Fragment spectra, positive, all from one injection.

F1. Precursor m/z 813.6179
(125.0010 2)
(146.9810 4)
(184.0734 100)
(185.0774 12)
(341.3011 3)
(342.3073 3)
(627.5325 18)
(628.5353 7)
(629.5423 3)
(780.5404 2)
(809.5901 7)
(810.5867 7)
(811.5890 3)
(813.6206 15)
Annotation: Likely the lipid PC 38:3 (C46H86NO8P, [M+H]+). The selected precursor is its M+1 isotope peak. Confidence 0.77. RT 978 s.

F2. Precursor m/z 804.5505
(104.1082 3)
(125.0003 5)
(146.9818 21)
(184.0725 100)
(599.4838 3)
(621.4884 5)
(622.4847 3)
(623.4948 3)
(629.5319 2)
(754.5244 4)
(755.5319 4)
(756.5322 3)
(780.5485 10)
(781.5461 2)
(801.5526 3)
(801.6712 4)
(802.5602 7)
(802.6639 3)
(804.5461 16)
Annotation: Likely the lipid PC 38:7 (C46H78NO8P, [M+H]+). Confidence 0.90. RT 978 s.

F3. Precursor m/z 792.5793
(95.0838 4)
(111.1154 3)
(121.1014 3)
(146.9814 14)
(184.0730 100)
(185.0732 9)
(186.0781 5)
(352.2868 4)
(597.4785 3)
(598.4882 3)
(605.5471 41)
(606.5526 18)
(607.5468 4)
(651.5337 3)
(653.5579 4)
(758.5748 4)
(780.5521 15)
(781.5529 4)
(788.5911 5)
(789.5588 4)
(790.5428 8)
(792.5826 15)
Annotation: C42H83NO10P+; most likely C42H82NO10P as [M+H]+. No structure assigned. Confidence 0.77. RT 978 s.
Annotated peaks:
605.5471: C39H73O4+
792.5826: C42H83NO10P+ precursor

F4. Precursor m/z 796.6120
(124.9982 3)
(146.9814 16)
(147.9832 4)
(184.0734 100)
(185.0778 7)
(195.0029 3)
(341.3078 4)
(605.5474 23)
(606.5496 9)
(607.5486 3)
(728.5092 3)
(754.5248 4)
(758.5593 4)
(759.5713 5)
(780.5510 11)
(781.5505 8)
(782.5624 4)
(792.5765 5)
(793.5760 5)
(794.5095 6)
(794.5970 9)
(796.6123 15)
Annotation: A weak lead: PC O-38:5, C46H84NO7P, [M+H]+. The selected precursor is its M+2 isotope peak. Confidence 0.56. RT 979 s.

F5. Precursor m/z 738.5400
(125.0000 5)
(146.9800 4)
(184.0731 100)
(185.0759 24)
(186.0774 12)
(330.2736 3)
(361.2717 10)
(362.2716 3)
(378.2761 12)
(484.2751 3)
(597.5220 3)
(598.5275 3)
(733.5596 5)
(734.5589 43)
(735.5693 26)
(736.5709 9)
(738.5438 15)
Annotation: Best ion formula, uncertain: C42H77NO7P+. Class: Glycerophospholipids. Confidence 0.69. RT 979 s.
Annotated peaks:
361.2717: C23H37O3+
378.2761: C19H41NO4P+
738.5438: C42H77NO7P+ precursor

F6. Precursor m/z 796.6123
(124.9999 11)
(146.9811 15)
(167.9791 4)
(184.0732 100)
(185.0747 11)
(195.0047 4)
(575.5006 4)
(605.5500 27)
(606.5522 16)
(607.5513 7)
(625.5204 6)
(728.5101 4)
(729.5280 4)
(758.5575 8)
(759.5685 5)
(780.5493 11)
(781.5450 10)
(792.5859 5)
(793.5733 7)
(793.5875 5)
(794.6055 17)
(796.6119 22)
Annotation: A weak lead: PC O-38:5, C46H84NO7P, [M+H]+. The selected precursor is its M+2 isotope peak. Confidence 0.59. RT 980 s.

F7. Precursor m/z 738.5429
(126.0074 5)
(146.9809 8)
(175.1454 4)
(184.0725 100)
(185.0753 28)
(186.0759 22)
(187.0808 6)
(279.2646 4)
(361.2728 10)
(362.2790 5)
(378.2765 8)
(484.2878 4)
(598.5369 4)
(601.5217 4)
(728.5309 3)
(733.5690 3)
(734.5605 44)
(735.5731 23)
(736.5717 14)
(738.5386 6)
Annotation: Best ion formula, uncertain: C42H77NO7P+. RT 981 s.

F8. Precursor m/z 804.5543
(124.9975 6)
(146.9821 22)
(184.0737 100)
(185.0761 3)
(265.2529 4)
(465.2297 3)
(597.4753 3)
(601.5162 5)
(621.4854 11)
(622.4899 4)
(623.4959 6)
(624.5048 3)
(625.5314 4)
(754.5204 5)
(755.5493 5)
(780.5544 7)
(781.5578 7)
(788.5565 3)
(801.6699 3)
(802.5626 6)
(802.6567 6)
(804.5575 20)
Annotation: Likely the lipid PC 38:7 (C46H78NO8P, [M+H]+). Confidence 0.90. RT 982 s.
Annotated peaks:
265.2529: C18H33O+
601.5162: C39H69O4+
804.5575: C46H79NO8P+ precursor

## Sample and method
Organism: Homo sapiens
MS platform: maXis
Preparation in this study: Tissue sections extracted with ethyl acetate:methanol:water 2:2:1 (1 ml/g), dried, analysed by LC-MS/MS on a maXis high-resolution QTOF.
Sample: extract: ethyl acetate:methanol:water 2:2:1; material: lung tissue; clinical group: cystic fibrosis
Title: Cystic Fibrosis Human lung tissue
